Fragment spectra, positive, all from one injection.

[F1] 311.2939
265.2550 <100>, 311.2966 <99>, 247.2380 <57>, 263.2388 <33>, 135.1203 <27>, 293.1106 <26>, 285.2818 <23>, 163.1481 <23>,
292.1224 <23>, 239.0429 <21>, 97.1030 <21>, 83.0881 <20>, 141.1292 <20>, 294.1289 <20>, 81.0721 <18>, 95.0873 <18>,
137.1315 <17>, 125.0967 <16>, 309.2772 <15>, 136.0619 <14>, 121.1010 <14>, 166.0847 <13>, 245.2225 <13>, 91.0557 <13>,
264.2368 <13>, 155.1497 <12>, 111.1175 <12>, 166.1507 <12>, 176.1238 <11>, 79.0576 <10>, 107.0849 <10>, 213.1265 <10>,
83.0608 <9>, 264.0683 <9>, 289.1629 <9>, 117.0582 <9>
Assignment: Composition C20H39O2+; not identified further. Some main peaks are unassigned, so the spectrum may be mixed. It comes off at 1.2 min.

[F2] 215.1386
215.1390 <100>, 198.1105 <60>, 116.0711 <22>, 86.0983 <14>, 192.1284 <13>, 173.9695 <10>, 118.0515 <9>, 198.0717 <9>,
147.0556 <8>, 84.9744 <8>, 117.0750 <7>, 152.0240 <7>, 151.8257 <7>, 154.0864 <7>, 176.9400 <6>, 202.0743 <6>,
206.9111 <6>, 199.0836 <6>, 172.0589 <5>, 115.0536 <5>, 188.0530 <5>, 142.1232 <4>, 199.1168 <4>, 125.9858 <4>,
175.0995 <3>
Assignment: Best ion formula, uncertain: C10H19N2O3+. It comes off at 1.2 min.

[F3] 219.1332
219.1333 <100> <precursor>, 132.1026 <20> <C6H14NO2+>, 173.1295 <19> <C8H17N2O2+>, 86.0970 <6> <C5H12N+>, 201.1259 <6>, 174.1340 <4>, 212.8255 <2>, 136.0791 <2>,
137.0197 <2>, 129.0588 <2>, 177.0045 <2>, 208.0245 <2>, 133.1013 <2>, 201.0910 <2>, 159.0917 <2>, 203.0569 <2>,
209.1016 <2>, 134.0587 <2>, 203.1799 <1>, 121.0636 <1>, 195.0212 <1>, 202.0936 <1>
Assignment: Tentatively Serylleucine, CC(C)CC(NC(=O)C(N)CO)C(=O)O or a related isomer (C9H18N2O4, [M+H]+). Class: Carboxylic acids and derivatives. This scan alone may not settle the call. Estimated probability 0.54. It comes off at 1.2 min.
Chance of each structure for C9H18N2O4 [M+H]+: Serylleucine, CC(C)CC(NC(=O)C(N)CO)C(=O)O: 0.20 | CC(C)CC(NC(=O)C(O)CN)C(=O)O: 0.04 | something else: 0.76

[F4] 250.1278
137.0457 <100>, 136.0619 <95>, 186.0763 <67> <C8H12NO4+>, 204.0866 <64> <C8H14NO5+>, 126.0543 <54> <C6H8NO2+>, 144.0654 <24> <C6H10NO3+>, 138.0549 <19> <C7H8NO2+>, 250.1265 <15> <precursor>,
117.0572 <15> <C8H7N+•>, 84.0479 <9>, 97.0308 <8>, 126.0262 <8>, 208.1477 <7>, 166.0887 <7>, 108.0486 <7>, 122.0724 <6>,
168.0662 <6> <C8H10NO3+>, 207.0441 <5>, 227.9138 <5>, 247.1055 <5>, 150.0587 <5>, 172.0965 <5> <C8H14NO3+>, 156.0787 <4>, 197.0799 <4> <C10H13O4+>,
234.0811 <4>, 136.9679 <4>, 156.0529 <4>, 160.0771 <4>, 180.0826 <4>, 222.9993 <4>, 205.0793 <4>, 119.0414 <4>,
130.1030 <4>, 178.0534 <4>, 207.9847 <4>, 98.0620 <4>
Assignment: Composition C10H20NO6+; not identified further. This scan alone may not settle the call. Estimated probability 0.98. It comes off at 1.2 min.

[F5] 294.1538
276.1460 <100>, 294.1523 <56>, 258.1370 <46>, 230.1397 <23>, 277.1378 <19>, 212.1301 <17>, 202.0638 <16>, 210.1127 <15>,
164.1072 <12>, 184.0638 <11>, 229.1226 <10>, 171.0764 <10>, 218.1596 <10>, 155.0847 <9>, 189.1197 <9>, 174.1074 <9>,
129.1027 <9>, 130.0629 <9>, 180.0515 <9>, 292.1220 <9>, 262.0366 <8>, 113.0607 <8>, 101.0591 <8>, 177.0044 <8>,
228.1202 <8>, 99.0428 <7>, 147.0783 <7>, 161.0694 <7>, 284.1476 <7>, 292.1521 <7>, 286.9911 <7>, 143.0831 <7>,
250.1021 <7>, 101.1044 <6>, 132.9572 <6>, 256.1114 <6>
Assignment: Losses from the precursor: CH2O2 + H2O to 230.1397. Fragments with one fitting formula: 171.0764 C7H11N2O3+, 129.1027 C6H13N2O+, 113.0607 C6H9O2+. It comes off at 1.3 min.

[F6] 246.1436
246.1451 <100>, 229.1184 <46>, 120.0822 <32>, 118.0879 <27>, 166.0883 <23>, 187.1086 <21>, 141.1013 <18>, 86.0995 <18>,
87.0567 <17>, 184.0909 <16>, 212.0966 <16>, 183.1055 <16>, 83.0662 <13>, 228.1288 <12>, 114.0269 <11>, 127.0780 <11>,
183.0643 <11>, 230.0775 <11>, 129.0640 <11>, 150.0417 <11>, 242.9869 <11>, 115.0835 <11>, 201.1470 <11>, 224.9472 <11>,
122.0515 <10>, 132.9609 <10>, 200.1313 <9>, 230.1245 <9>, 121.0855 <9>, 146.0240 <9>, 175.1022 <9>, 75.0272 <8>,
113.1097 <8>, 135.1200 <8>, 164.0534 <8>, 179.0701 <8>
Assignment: Composition C10H20N3O4+; not identified further. This scan alone may not settle the call. It comes off at 1.3 min.

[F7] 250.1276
136.0621 <100>, 137.0453 <88> <C4H9O5+>, 204.0858 <71> <C8H14NO5+>, 126.0564 <53>, 186.0766 <43> <C8H12NO4+>, 144.0650 <40> <C6H10NO3+>, 138.0546 <36> <C7H8NO2+>, 250.1236 <21>,
96.0454 <19> <C5H6NO+>, 168.0640 <13>, 127.0581 <11>, 180.0722 <8>, 205.0861 <8>, 130.0844 <7>, 135.8616 <7>, 190.0522 <7>,
109.0278 <6> <C6H5O2+>, 120.0833 <6>, 204.0600 <6>, 88.0768 <5>, 231.0389 <5>, 124.0433 <5>, 232.0572 <5>, 215.1007 <5>,
204.0395 <5>, 233.0410 <5>, 214.1371 <5>, 231.0712 <5>, 114.0925 <4>, 119.0356 <4>, 110.0733 <4>, 145.0665 <4>,
191.0787 <4>, 84.0446 <4>, 127.0435 <4>, 130.0645 <4>
Assignment: Composition C10H20NO6+; not identified further. Class: Organooxygen compounds. This scan alone may not settle the call. Estimated probability 0.97. It comes off at 1.3 min.

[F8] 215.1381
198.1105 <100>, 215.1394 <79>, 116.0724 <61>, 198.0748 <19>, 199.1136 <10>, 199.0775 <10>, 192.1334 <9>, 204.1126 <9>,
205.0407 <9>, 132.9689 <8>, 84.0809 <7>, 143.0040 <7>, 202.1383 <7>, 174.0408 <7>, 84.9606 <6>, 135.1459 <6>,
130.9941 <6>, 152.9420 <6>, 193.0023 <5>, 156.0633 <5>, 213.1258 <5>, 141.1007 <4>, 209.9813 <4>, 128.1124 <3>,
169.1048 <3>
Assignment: Composition C10H19N2O3+; not identified further. This scan alone may not settle the call. It comes off at 1.3 min.

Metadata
Organism: Mus musculus
Mass spectrometer: maXis
Study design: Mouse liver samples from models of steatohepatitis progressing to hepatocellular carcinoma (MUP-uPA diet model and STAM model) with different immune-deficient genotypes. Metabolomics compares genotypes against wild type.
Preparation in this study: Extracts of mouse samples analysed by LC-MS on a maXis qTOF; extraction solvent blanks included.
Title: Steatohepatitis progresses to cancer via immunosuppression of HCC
